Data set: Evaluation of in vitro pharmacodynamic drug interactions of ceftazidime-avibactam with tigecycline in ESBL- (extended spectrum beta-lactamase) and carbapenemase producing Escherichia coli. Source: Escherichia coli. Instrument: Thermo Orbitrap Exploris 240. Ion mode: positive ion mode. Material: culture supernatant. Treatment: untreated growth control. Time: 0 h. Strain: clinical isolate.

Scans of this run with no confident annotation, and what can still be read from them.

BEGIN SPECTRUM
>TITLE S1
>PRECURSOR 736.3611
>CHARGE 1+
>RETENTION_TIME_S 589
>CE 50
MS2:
(86.0598, 0.25) C4H8NO+
(127.0862, 1.00) C6H11N2O+
(155.0816, 0.37) C7H11N2O2+
(171.0758, 0.26) C7H11N2O3+
(218.9580, 0.15)
(343.2779, 0.16)
(412.2209, 0.15) C19H26N9O2+
(665.4446, 0.15)
END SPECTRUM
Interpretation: Ion C32H50N9O11+, likely [M+H]+ of C32H49N9O11; structure open. This scan alone may not settle the call.
Structure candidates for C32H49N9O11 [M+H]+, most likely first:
- 0.11 CC(NC(=O)C1CCCN1C(=O)CNC(=O)C(C)NC(=O)C1CCCN1C(=O)CNC(=O)C1CC(O)CN1C(=O)C1CCCN1C(=O)CN)C(=O)O (in silico)
- 0.89 none of these

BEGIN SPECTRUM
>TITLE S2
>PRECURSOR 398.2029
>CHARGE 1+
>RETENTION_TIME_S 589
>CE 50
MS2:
(83.0603, 0.10) C4H7N2+
(86.0963, 0.11) C5H12N+
(93.0446, 0.07) C5H5N2+
(95.0602, 0.06) C5H7N2+
(110.0711, 1.00) C5H8N3+
(178.1338, 0.18) C10H16N3+
(223.1553, 0.21) C11H19N4O+
END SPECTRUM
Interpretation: Tentatively CCC(C)C(NC(=O)C(N)Cc1cnc[nH]1)C(=O)NC(CCC(=O)O)C(=O)O or a related isomer (C17H27N5O6, [M+H]+). Class: Polypeptides.
Structure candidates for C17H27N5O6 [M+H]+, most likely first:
- 0.40 CCC(C)C(NC(=O)C(N)Cc1cnc[nH]1)C(=O)NC(CCC(=O)O)C(=O)O
- 0.08 CC(C)CC(NC(=O)C(N)Cc1cnc[nH]1)C(=O)NC(CCC(=O)O)C(=O)O
- 0.52 none of these

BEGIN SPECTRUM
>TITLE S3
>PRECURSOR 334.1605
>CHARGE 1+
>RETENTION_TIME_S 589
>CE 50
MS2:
(55.0541, 0.10) C4H7+
(56.0494, 0.16) C3H6N+
(58.0652, 0.13) C3H8N+
(70.0652, 0.07) C4H8N+
(72.0806, 1.00) C4H10N+
(74.0598, 0.45) C3H8NO+
(84.0442, 0.08) C4H6NO+
(86.0965, 0.05) C5H12N+
(101.0709, 0.24) C4H9N2O+
(110.0967, 0.07) C7H12N+
(128.1069, 0.20) C7H14NO+
(155.1186, 0.04) C8H15N2O+
(173.1282, 0.97) C8H17N2O2+
END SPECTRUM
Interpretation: Tentatively Thr-Val-Asp, CC(C)C(NC(=O)C(N)C(C)O)C(=O)NC(CC(=O)O)C(=O)O or a related isomer (C13H23N3O7, [M+H]+). Class: Polypeptides.
Structure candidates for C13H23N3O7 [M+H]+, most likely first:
- 0.54 Thr-Val-Asp, CC(C)C(NC(=O)C(N)C(C)O)C(=O)NC(CC(=O)O)C(=O)O
- 0.05 Val-Thr-Asp, CC(C)C(N)C(=O)NC(C(=O)NC(CC(=O)O)C(=O)O)C(C)O
- 0.41 none of these
